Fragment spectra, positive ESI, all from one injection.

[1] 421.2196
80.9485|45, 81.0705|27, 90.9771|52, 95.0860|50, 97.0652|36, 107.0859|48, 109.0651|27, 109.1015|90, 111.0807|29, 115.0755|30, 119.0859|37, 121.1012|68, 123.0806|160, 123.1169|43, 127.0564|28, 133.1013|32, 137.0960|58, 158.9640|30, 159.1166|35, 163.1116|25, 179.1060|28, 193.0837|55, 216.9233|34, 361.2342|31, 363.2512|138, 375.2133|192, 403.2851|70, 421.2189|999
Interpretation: Fragment formulas: 193.0837 C9H14NaO3+, 123.1169 C9H15+, 119.0859 C9H11+, 109.1015 C8H13+, 107.0859 C8H11+, 95.0860 C7H11+. Best ion formula, uncertain: C21H34NaO7+. It comes off at 10.0 min.

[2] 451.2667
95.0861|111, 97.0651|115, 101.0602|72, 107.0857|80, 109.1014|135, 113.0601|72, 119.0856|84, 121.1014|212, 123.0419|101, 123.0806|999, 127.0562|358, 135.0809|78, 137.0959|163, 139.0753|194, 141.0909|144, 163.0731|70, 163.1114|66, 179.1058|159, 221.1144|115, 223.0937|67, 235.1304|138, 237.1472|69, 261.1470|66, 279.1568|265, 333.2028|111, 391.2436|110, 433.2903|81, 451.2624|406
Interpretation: Fragment formulas: 279.1568 C14H24NaO4+, 235.1304 C12H20NaO3+, 141.0909 C8H13O2+, 139.0753 C8H11O2+, 109.1014 C8H13+, 97.0651 C6H9O+. C23H40NaO7+; most likely C23H40O7 as [M+Na]+. No structure assigned. It comes off at 10.0 min.

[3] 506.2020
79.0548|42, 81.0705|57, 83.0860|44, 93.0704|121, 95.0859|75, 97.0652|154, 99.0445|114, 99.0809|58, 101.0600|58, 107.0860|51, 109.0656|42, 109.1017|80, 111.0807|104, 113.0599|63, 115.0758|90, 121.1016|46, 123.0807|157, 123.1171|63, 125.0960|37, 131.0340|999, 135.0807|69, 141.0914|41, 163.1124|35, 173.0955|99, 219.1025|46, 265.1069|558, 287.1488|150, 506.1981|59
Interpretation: Best ion formula, uncertain: C25H32NO10+. This spectrum alone may not be enough to confirm it. It comes off at 10.0 min.
Candidates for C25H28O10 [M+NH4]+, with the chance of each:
10% CC(C)(c1ccc(OCC(COC=O)OC=O)cc1)c1ccc(OCC(COC=O)OC=O)cc1 (in silico)
90% none of these

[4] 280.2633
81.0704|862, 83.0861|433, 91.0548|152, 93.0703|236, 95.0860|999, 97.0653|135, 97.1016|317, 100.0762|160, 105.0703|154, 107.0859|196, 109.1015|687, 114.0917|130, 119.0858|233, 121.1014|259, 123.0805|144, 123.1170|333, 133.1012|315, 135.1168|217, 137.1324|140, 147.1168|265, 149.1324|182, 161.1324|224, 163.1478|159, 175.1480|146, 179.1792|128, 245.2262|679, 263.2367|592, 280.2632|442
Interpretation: Losses from the precursor: NH3 to 263.2367, H2O + NH3 to 245.2262. Fragment formulas: 109.1015 C8H13+, 95.0860 C7H11+, 81.0704 C6H9+. Likely the lipid FA 18:2 amide (C18H33NO, [M+H]+). It comes off at 10.1 min.

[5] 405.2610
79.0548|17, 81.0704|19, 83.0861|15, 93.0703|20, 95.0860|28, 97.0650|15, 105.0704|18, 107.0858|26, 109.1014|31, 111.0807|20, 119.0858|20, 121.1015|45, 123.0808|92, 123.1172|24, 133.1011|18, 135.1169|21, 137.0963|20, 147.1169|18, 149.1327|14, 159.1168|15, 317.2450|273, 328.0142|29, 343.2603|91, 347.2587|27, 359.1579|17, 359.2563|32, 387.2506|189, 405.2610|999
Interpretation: Losses from the precursor: H2O to 387.2506, CH2O2 to 359.2563. C22H38NaO5+; most likely C22H38O5 as [M+Na]+. No structure assigned. Another ion of the same compound would help confirm this. It comes off at 10.1 min.

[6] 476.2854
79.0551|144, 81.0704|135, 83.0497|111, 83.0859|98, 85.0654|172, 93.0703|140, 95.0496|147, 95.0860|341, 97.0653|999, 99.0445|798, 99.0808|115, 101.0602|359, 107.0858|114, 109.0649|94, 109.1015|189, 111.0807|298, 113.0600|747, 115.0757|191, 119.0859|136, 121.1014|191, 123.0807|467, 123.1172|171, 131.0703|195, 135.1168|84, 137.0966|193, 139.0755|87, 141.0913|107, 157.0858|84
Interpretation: Fragment formulas: 113.0600 C6H9O2+, 99.0445 C5H7O2+, 97.0653 C6H9O+. Best ion formula, uncertain: C23H42NO9+. It comes off at 10.1 min.

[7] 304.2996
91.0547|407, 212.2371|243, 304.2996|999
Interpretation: Benzododecinium, CCCCCCCCCCCC[N+](C)(C)Cc1ccccc1 or a close isomer (C21H38N, [M]+). Class: Benzene and substituted derivatives. It comes off at 10.1 min.
Candidates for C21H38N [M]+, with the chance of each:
97% Benzododecinium, CCCCCCCCCCCC[N+](C)(C)Cc1ccccc1
3% none of these

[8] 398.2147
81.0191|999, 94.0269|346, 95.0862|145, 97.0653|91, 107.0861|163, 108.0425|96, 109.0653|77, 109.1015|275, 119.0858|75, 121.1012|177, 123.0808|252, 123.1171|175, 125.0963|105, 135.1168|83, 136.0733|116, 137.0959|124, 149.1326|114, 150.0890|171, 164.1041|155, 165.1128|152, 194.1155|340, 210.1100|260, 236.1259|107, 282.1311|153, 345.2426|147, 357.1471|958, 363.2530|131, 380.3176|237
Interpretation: Low-mass fragments fit 165.1128 C7H17O4+, 149.1326 C11H17+, 125.0963 C8H13O+, 123.1171 C9H15+, 109.1015 C8H13+, 107.0861 C8H11+, 97.0653 C6H9O+, 95.0862 C7H11+. No confident formula. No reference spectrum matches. It comes off at 10.2 min.

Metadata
Source given for the study: environmental samples
Acquired on: Q Exactive
Method: positive mode
Project: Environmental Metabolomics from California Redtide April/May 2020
